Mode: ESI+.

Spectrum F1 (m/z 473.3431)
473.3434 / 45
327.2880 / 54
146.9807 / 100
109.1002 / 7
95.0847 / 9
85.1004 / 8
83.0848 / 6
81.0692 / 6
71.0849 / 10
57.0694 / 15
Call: Tentative composition C24H50NaO7+. Another ion of the same compound would help confirm this. Observed at 800 s.

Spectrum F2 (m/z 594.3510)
535.2775 / 16
221.8363 / 3
198.9667 / 4
184.0728 / 7
146.9806 / 13 "C2H5NaO4P+"
127.1106 / 3
104.1061 / 100 "C5H14NO+"
91.0572 / 4
86.0957 / 16 "C5H12N+"
Call: Tentatively the lipid LPC 22:4 (C30H54NO7P, [M+Na]+). Confidence 0.62. Observed at 800 s.

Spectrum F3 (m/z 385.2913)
385.2912 / 100 "precursor"
339.2189 / 6
321.2076 / 2
121.1002 / 2 "C9H13+"
109.0638 / 13 "C7H9O+"
97.0638 / 13 "C6H9O+"
95.0848 / 4 "C7H11+"
83.0482 / 2 "C5H7O+"
81.0693 / 3 "C6H9+"
57.0693 / 4 "C4H9+"
Call: Tentative composition C22H41O5+. Confidence 0.74. Observed at 800 s.

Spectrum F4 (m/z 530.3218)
389.3039 / 17
240.0974 / 11 "C8H19NO5P+"
184.0724 / 29 "C5H15NO4P+"
181.0251 / 12 "C5H10O5P+"
124.9990 / 16 "C2H6O4P+"
104.1061 / 100 "C5H14NO+"
95.0852 / 6 "C7H11+"
86.0956 / 38 "C5H12N+"
62.0596 / 10 "C2H8NO+"
60.0802 / 6 "C3H10N+"
Call: Tentative composition C27H49NO7P+. Likely class: Glycerophospholipids. Confidence 0.61. Observed at 800 s.

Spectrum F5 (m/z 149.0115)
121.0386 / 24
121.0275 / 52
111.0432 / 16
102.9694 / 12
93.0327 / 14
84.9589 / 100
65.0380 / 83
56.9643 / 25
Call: Probably not a sample metabolite as such: calcium adduct ion, CaC3H9O4+. This scan alone may not settle the call. Confidence 0.94. Observed at 801 s.

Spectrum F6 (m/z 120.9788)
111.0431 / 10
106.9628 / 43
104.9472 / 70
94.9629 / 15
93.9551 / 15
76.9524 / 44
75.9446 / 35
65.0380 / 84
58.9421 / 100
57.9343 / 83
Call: Likely inorganic or metal-containing ion. Confidence 0.80. Observed at 801 s.

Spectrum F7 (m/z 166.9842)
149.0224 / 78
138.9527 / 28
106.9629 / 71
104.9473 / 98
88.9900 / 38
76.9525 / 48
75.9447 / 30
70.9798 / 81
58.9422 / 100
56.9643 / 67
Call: Likely inorganic or metal-containing ion. Confidence 0.80. Observed at 801 s.

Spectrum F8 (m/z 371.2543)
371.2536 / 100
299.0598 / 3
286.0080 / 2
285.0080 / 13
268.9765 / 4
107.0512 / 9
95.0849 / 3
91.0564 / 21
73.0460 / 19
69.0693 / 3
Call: Likely siloxane background ion. Confidence 0.95. Observed at 802 s.

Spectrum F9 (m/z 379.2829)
379.2833 / 36 "precursor"
287.2358 / 100
269.2252 / 61 "C20H29+ (loss of C3H10O4)"
203.1784 / 55 "C15H23+ (loss of C8H16O4)"
133.1002 / 47 "C10H13+"
121.1002 / 38 "C9H13+"
119.0845 / 42 "C9H11+"
95.0847 / 35 "C7H11+"
93.0690 / 32 "C7H9+"
81.0691 / 34 "C6H9+"
Call: Ion formula C23H39O4+; adduct and structure open. Likely class: Glycerolipids. Confidence 1.00. Observed at 802 s.

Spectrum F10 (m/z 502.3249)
502.3253 / 21 "precursor"
443.2511 / 75 "C21H41NaO6P+ (loss of C3H9N)"
163.0149 / 4
146.9813 / 5 "C2H5NaO4P+"
104.1065 / 100 "C5H14NO+"
86.0960 / 35 "C5H12N+"
Call: C24H50NNaO6P+; most likely C24H50NO6P as [M+Na]+. No structure assigned. Likely class: Glycerophospholipids. Confidence 0.99. Observed at 802 s.

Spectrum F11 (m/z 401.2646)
401.2646 / 100 "precursor"
317.1983 / 29
299.1881 / 31
281.1794 / 5
133.1004 / 6 "C10H13+"
95.0848 / 12 "C7H11+"
93.0691 / 6 "C7H9+"
81.0692 / 9 "C6H9+"
57.0695 / 6 "C4H9+"
55.0538 / 6 "C4H7+"
Call: Ion formula C23H38NaO4+; adduct and structure open. Likely class: Glycerolipids. Another ion of the same compound would help confirm this. Confidence 0.98. Observed at 802 s.

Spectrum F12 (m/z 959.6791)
480.3430 / 75 "C31H46NO3+"
240.0986 / 16 "C8H19NO5P+"
184.0726 / 40 "C5H15NO4P+"
181.0254 / 18 "C5H10O5P+"
124.9991 / 26 "C2H6O4P+"
104.1063 / 100 "C5H14NO+"
86.0958 / 43 "C5H12N+"
71.0724 / 4
60.0804 / 9 "C3H10N+"
Call: Tentative composition C48H101N2O12P2+. Confidence 0.69. Observed at 803 s.

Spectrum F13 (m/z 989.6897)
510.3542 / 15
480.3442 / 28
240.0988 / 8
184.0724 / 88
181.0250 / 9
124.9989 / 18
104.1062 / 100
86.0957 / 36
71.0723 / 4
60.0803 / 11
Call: By mass alone: 104.1062 C5H14NO+, 86.0957 C5H12N+, 60.0803 C3H10N+. Commonly read as 104.1062 (choline), though other structures fit. Observed at 803 s.

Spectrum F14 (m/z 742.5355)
602.5223 / 38 "C35H73NO4P+ (loss of C6H4O4)"
184.0724 / 100 "C5H15NO4P+"
121.1004 / 9 "C9H13+"
109.1004 / 13 "C8H13+"
95.0847 / 23 "C7H11+"
86.0956 / 12 "C5H12N+"
83.0848 / 13 "C6H11+"
81.0692 / 25 "C6H9+"
69.0693 / 16 "C5H9+"
67.0536 / 24 "C5H7+"
Call: Tentative composition C41H77NO8P+. Confidence 0.54. Observed at 803 s.

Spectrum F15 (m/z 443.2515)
443.2498 / 100 "precursor"
163.0145 / 38
124.9991 / 34
119.0849 / 23 "C9H11+"
107.0848 / 23 "C8H11+"
95.0848 / 48 "C7H11+"
81.0692 / 39 "C6H9+"
69.0695 / 23 "C5H9+"
67.0536 / 33 "C5H7+"
55.0539 / 24 "C4H7+"
Call: Tentative composition C21H41NaO6P+. Another ion of the same compound would help confirm this. Confidence 0.79. Observed at 804 s.

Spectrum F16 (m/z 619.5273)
123.1157 / 30 "C9H15+"
121.1000 / 37 "C9H13+"
109.1000 / 53 "C8H13+"
97.1001 / 45 "C7H13+"
95.0845 / 100 "C7H11+"
83.0846 / 61 "C6H11+"
81.0689 / 93 "C6H9+"
69.0691 / 65 "C5H9+"
67.0535 / 56 "C5H7+"
55.0537 / 39 "C4H7+"
Call: C39H71O5+; most likely C39H70O5 as [M+H]+. No structure assigned. Confidence 0.82. Observed at 804 s.

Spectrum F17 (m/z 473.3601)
473.3583 / 66 "precursor"
437.3384 / 14 "C30H45O2+ (loss of 2 H2O)"
327.2880 / 52 "C20H39O3+ (loss of C10H10O)"
146.9807 / 100
95.0847 / 19 "C7H11+"
83.0848 / 12 "C6H11+"
81.0692 / 17 "C6H9+"
71.0849 / 15 "C5H11+"
69.0693 / 14 "C5H9+"
57.0694 / 24 "C4H9+"
Call: Ion formula C30H49O4+; adduct and structure open. Confidence 1.00. Observed at 805 s.

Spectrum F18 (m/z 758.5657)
186.0770 / 9
185.0759 / 21
184.0725 / 100 "C5H15NO4P+"
124.9990 / 8 "C2H6O4P+"
86.0957 / 12 "C5H12N+"
60.0803 / 3
Call: Tentatively the lipid PC 34:2 (C42H80NO8P, [M+H]+). Confidence 0.53. Observed at 805 s.

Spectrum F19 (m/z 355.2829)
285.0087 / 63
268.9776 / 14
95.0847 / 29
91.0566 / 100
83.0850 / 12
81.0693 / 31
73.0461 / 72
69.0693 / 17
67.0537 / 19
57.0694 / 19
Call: Ion formula C21H39O4+; adduct and structure open. Some main peaks are unassigned, so the spectrum may be mixed. Observed at 806 s.

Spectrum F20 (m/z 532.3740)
473.2637 / 8
184.0725 / 17 "C5H15NO4P+"
124.9990 / 6 "C2H6O4P+"
104.1062 / 100 "C5H14NO+"
86.0957 / 14 "C5H12N+"
60.0803 / 5 "C3H10N+"
Call: Tentatively the lipid LPC O-20:3 (C28H54NO6P, [M+H]+). Confidence 0.80. Observed at 806 s.

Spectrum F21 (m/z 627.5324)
341.3035 / 100 "C21H41O3+"
119.0845 / 44 "C9H11+"
95.0846 / 81 "C7H11+"
93.0689 / 43 "C7H9+"
91.0533 / 64 "C7H7+"
81.0690 / 73 "C6H9+"
79.0534 / 43 "C6H7+"
71.0848 / 67 "C5H11+"
67.0536 / 61 "C5H7+"
57.0693 / 95 "C4H9+"
Call: Tentative composition C41H71O4+. Confidence 0.51. Observed at 807 s.

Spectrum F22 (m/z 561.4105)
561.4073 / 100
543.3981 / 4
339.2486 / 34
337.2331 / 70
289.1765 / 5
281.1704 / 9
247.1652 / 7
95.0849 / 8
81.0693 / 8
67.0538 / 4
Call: By mass alone: 95.0849 C7H11+, 81.0693 C6H9+, 67.0538 C5H7+. Observed at 807 s.

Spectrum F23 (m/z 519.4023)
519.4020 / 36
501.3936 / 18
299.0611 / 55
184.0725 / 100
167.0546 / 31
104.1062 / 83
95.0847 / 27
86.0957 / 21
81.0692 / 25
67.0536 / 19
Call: By mass alone: 104.1062 C5H14NO+, 95.0847 C7H11+, 86.0957 C5H12N+, 81.0692 C6H9+, 67.0536 C5H7+. Commonly read as 104.1062 (choline), though other structures fit. Observed at 807 s.

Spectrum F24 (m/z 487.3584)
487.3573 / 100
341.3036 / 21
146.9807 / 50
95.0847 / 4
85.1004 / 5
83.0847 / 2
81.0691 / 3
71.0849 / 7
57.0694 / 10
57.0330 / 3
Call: Tentative composition C25H52NaO7+. Another ion of the same compound would help confirm this. Observed at 808 s.

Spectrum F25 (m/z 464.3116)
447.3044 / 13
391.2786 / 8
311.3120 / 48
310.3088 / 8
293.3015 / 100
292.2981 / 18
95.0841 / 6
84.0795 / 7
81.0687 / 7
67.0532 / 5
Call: Ion formula C23H47NO6P+; adduct and structure open. Some main peaks are unassigned, so the spectrum may be mixed. Observed at 809 s.

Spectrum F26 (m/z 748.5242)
387.2814 / 90
386.2758 / 97
361.2724 / 50
184.0723 / 49 "C5H15NO4P+"
95.0847 / 66 "C7H11+"
93.0691 / 82 "C7H9+"
91.0534 / 100 "C7H7+"
81.0692 / 89 "C6H9+"
79.0536 / 74 "C6H7+"
67.0536 / 100 "C5H7+"
Call: Tentative composition C43H75NO7P+. Likely class: Glycerophospholipids. Confidence 0.84. Observed at 809 s.

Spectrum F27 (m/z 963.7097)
482.3578 / 27
184.0724 / 16 "C5H15NO4P+"
124.9991 / 6 "C2H6O4P+"
104.1063 / 100 "C5H14NO+"
86.0958 / 10 "C5H12N+"
60.0804 / 6 "C3H10N+"
Call: Tentative composition C48H105N2O12P2+. Likely class: Glycerophospholipids. Confidence 0.89. Observed at 809 s.

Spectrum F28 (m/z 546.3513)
546.3499 / 11 "precursor"
487.2763 / 31 "C23H45NaO7P+ (loss of C3H9N)"
341.3032 / 47 "C21H41O3+"
184.0723 / 6
146.9808 / 100 "C2H5NaO4P+"
95.0848 / 6 "C7H11+"
86.0958 / 33 "C5H12N+"
85.1005 / 6 "C6H13+"
71.0850 / 9 "C5H11+"
57.0695 / 11 "C4H9+"
Call: C26H54NNaO7P+; most likely C26H54NO7P as [M+Na]+. No structure assigned. Likely class: Glycerophospholipids. Confidence 1.00. Observed at 810 s.

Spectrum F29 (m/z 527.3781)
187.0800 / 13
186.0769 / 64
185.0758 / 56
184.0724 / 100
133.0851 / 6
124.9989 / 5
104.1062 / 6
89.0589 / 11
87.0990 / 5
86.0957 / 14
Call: Formula candidates: C27H51N4O6+, score 0.10. By mass alone: 133.0851 C6H13O3+, 104.1062 C5H14NO+, 89.0589 C4H9O2+, 86.0957 C5H12N+. Observed at 810 s.

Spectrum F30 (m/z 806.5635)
747.4898 / 6 "C41H73NaO8P+ (loss of C3H9N)"
623.4987 / 32 "C41H67O4+ (loss of C3H15NNaO4P)"
601.5170 / 11 "C42H67NO+•"
184.0725 / 15
146.9809 / 100 "C2H5NaO4P+"
95.0849 / 10 "C7H11+"
86.0958 / 42 "C5H12N+"
81.0693 / 10 "C6H9+"
71.0725 / 6
67.0538 / 8 "C5H7+"
Call: C44H82NNaO8P+; most likely C44H82NO8P as [M+Na]+. No structure assigned. Likely class: Glycerophospholipids. Confidence 0.83. Observed at 811 s.

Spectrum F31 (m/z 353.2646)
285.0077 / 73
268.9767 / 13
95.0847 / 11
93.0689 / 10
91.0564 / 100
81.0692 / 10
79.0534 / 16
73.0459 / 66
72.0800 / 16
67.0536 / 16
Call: Likely siloxane background ion. This scan alone may not settle the call. Confidence 0.93. Observed at 811 s.

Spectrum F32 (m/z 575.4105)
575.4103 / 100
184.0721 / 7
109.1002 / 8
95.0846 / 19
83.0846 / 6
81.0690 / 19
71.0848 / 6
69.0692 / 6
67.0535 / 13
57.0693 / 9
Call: By mass alone: 109.1002 C8H13+, 95.0846 C7H11+, 83.0846 C6H11+, 81.0690 C6H9+, 71.0848 C5H11+, 69.0692 C5H9+, 67.0535 C5H7+, 57.0693 C4H9+. Observed at 811 s.

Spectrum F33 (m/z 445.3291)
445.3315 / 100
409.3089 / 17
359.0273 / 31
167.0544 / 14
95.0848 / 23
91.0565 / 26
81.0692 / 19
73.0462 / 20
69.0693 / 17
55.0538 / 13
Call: By mass alone: 95.0848 C7H11+, 81.0692 C6H9+, 69.0693 C5H9+, 55.0538 C4H7+. Observed at 811 s.

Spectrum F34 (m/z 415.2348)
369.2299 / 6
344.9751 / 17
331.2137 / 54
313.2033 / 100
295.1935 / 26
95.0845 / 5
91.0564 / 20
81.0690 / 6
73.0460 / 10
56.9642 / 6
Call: Formula candidates: C19H35N4O4S+, score 0.19. By mass alone: 95.0845 C7H11+, 81.0690 C6H9+. Observed at 811 s.

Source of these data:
Organism: Homo sapiens
Instrument: Orbitrap Fusion Lumos
Extract: cold ethanol protein precipitation
Material: plasma (NIST RM 8231 suite)
Group: suite 3 material A
Method: C18 HSS T3, positive mode
Dataset: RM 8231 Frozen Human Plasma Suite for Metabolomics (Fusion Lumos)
